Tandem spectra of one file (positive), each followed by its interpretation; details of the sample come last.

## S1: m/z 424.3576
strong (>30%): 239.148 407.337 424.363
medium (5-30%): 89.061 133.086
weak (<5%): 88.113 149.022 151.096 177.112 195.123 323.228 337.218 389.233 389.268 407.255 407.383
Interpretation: Low-mass fragments fit 133.086 C6H13O3+, 89.061 C4H9O2+. RT 16.3 min.

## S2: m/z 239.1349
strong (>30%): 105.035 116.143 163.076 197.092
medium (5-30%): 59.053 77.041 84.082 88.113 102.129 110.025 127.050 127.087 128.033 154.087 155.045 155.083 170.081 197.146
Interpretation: Low-mass fragments fit 116.143 C7H18N+. RT 13.1 min.

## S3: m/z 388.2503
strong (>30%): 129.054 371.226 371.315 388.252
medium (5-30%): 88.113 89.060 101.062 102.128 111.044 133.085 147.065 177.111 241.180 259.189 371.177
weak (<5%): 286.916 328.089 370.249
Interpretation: Low-mass fragments fit 102.128 C6H16N+, 89.060 C4H9O2+. RT 17.7 min.

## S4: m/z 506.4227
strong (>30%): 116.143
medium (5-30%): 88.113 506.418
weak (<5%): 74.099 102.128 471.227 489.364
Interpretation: Low-mass fragments fit 116.143 C7H18N+. Candidate ion formulas, none certain: C28H60NO4S+, score 0.10. RT 11.7 min.

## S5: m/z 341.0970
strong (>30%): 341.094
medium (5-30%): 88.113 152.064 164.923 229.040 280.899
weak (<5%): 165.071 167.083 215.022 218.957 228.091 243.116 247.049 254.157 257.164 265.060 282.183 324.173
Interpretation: Low-mass fragments fit 88.113 C5H14N+. RT 17.8 min.

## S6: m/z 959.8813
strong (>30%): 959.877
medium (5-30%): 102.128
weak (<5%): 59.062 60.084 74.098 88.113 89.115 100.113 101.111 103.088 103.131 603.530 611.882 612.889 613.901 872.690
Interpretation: Ion formula probably C61H116NO6+. The selected precursor is its M+1 isotope peak. Estimated probability 0.70. RT 10.4 min.

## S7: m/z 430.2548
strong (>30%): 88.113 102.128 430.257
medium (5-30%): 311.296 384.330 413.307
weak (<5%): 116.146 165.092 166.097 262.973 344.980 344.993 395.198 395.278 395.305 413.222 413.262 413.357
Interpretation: Low-mass fragments fit 165.092 C10H13O2+, 102.128 C6H16N+. RT 16.0 min.

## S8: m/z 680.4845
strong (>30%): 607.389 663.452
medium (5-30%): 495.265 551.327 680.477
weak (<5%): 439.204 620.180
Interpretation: [M+NH4]+ of C42H63O4P; probably Tris(2,4-di-tert-butylphenyl)phosphate, CC(C)(C)c1ccc(OP(=O)(Oc2ccc(C(C)(C)C)cc2C(C)(C)C)Oc2ccc(C(C)(C)C)cc2C(C)(C)C)c(C(C)(C)C)c1 or a near isomer. Likely class: Organic phosphoric acids and derivatives. Estimated probability 0.78. RT 13.5 min.
Peak assignments: 495.265 = C30H40O4P+ | 551.327 = C34H48O4P+ | 607.389 = C38H56O4P+ | 663.452 = C42H64O4P+ | 680.477 = C42H67NO4P+ precursor
Chance of each structure for C42H63O4P [M+NH4]+: Tris(2,4-di-tert-butylphenyl)phosphate, CC(C)(C)c1ccc(OP(=O)(Oc2ccc(C(C)(C)C)cc2C(C)(C)C)Oc2ccc(C(C)(C)C)cc2C(C)(C)C)c(C(C)(C)C)c1 0.36 | tris(3,5-ditert-butylphenyl) phosphate, CC(C)(C)c1cc(OP(=O)(Oc2cc(C(C)(C)C)cc(C(C)(C)C)c2)Oc2cc(C(C)(C)C)cc(C(C)(C)C)c2)cc(C(C)(C)C)c1 0.04 | other 0.60

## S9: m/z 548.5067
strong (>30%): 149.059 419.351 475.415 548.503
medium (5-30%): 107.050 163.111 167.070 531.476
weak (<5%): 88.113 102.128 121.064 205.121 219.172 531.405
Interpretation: [M+NH4]+ of C35H62O3; probably Irganox 1076, CCCCCCCCCCCCCCCCCCOC(=O)CCc1cc(C(C)(C)C)c(O)c(C(C)(C)C)c1 or a near isomer. Estimated probability 0.90. RT 13.8 min.
Peak assignments: 107.050 = C7H7O+ | 149.059 = C9H9O2+ | 167.070 = C9H11O3+ | 419.351 = C27H47O3+ | 475.415 = C31H55O3+ | 531.476 = C35H63O3+ | 548.503 = C35H66NO3+ precursor
Chance of each structure for C35H62O3 [M+NH4]+: Irganox 1076, CCCCCCCCCCCCCCCCCCOC(=O)CCc1cc(C(C)(C)C)c(O)c(C(C)(C)C)c1 0.41 | other 0.59

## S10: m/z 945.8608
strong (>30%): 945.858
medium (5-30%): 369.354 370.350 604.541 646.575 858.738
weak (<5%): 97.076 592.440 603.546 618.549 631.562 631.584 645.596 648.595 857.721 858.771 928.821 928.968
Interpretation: Ion formula probably C59H113N2O6+. Another ion of the same compound would help confirm this. Estimated probability 0.87. RT 10.9 min.
Peak assignments: 97.076 = C5H9N2+ | 603.546 = C38H71N2O3+ | 618.549 = C39H72NO4+ | 631.562 = C36H75N2O6+ | 631.584 = C38H79O6+ | 645.596 = C41H77N2O3+ | 646.575 = C41H76NO4+ | 648.595 = C41H78NO4+ | 858.771 = C55H102O6+• | 945.858 = C59H113N2O6+ precursor

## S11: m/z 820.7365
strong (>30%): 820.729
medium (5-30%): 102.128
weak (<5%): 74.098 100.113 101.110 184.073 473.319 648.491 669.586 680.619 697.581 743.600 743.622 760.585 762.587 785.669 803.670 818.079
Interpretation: Low-mass fragments fit 102.128 C6H16N+, 100.113 C6H14N+. RT 9.2 min.

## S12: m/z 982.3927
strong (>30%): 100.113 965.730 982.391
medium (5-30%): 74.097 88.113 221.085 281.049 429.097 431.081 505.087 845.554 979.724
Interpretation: Low-mass fragments fit 88.113 C5H14N+, 74.097 C4H12N+. RT 10.5 min.

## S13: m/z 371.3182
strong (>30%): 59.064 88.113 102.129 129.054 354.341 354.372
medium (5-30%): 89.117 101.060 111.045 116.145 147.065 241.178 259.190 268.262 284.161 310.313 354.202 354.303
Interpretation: Low-mass fragments fit 102.129 C6H16N+, 101.060 C5H9O2+. RT 15.1 min.

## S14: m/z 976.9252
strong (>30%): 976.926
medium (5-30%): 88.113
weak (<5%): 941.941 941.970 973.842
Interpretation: Ion formula probably C62H122NO6+. Estimated probability 0.65. RT 11.0 min.

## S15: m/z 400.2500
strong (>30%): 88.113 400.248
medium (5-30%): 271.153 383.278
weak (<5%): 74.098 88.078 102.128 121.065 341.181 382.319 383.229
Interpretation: Low-mass fragments fit 88.113 C5H14N+. Candidate ion formulas, none certain: C21H38NO4S+, score 0.36. RT 12.8 min.

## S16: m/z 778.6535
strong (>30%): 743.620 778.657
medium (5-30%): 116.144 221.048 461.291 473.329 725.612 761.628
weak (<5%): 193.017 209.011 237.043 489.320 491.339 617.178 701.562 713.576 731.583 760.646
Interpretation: Mass differences fit NH3 to 761.628, H2O + NH3 to 743.620. Low-mass fragments fit 116.144 C7H18N+. RT 16.0 min.

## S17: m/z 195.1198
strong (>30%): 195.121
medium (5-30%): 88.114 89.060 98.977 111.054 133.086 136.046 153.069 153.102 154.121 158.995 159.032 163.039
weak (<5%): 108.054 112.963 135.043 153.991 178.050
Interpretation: Mass differences fit C3H9N to 136.046. RT 13.0 min.

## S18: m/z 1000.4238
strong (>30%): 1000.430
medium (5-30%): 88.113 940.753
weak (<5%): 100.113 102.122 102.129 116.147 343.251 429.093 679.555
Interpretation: Low-mass fragments fit 100.113 C6H14N+, 88.113 C5H14N+. RT 10.5 min.

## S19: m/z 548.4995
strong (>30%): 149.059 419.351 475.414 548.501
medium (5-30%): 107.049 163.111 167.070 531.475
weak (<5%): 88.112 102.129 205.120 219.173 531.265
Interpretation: [M+NH4]+ of C35H62O3; probably Irganox 1076, CCCCCCCCCCCCCCCCCCOC(=O)CCc1cc(C(C)(C)C)c(O)c(C(C)(C)C)c1 or a near isomer. Likely class: Fatty Acyls. Estimated probability 0.87. RT 16.7 min.
Peak assignments: 107.049 = C7H7O+ | 149.059 = C9H9O2+ | 167.070 = C9H11O3+ | 419.351 = C27H47O3+ | 475.414 = C31H55O3+ | 531.475 = C35H63O3+ | 548.501 = C35H66NO3+ precursor
Chance of each structure for C35H62O3 [M+NH4]+: Irganox 1076, CCCCCCCCCCCCCCCCCCOC(=O)CCc1cc(C(C)(C)C)c(O)c(C(C)(C)C)c1 0.39 | octadecyl 3-(2,3-ditert-butyl-4-hydroxyphenyl)propanoate, CCCCCCCCCCCCCCCCCCOC(=O)CCc1ccc(O)c(C(C)(C)C)c1C(C)(C)C 0.03 | other 0.58

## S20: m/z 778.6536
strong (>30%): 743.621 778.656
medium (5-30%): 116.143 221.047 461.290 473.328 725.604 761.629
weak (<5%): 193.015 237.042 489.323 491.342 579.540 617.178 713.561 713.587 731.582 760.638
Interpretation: Mass differences fit NH3 to 761.629. Low-mass fragments fit 116.143 C7H18N+. RT 11.7 min.

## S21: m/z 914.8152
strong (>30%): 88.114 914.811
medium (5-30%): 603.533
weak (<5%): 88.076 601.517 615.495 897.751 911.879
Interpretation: Ion formula probably C58H108NO6+. The call may need more than this one scan. RT 9.9 min.

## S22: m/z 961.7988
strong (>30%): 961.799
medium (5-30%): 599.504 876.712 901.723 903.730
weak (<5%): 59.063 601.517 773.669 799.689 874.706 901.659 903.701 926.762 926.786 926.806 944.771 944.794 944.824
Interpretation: Ion formula probably C61H105N2O6+. Another ion of the same compound would help confirm this. Estimated probability 0.67. RT 10.0 min.
Peak assignments: 599.504 = C39H67O4+ | 799.689 = C50H91N2O5+ | 874.706 = C57H94O6+• | 901.723 = C59H97O6+ | 903.730 = C58H97NO6+• | 926.762 = C61H100NO5+ | 944.771 = C61H102NO6+ | 944.794 = C61H104N2O5+• | 961.799 = C61H105N2O6+ precursor

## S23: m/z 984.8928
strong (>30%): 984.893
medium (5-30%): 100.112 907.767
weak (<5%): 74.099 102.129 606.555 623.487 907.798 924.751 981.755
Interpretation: Ion formula probably C63H118NO6+. RT 10.6 min.

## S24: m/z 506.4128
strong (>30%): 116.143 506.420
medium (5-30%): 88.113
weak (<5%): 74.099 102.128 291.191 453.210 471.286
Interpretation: Low-mass fragments fit 116.143 C7H18N+, 88.113 C5H14N+. RT 13.3 min.

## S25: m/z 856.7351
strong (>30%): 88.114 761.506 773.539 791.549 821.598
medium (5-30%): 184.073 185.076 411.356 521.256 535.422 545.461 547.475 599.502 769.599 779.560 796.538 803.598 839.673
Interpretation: Ion formula probably C54H98NO6+. RT 9.2 min.

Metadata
Sample origin: Homo sapiens
Study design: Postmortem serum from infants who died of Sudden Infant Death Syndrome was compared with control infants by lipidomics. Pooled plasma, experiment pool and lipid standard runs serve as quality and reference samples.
Method: positive mode
Material: postmortem serum
Clinical group: control (non-SIDS death)
Data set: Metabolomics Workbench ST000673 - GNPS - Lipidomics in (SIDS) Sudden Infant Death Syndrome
Keywords: Metabolomics Workbench, ST000673, MS analysis
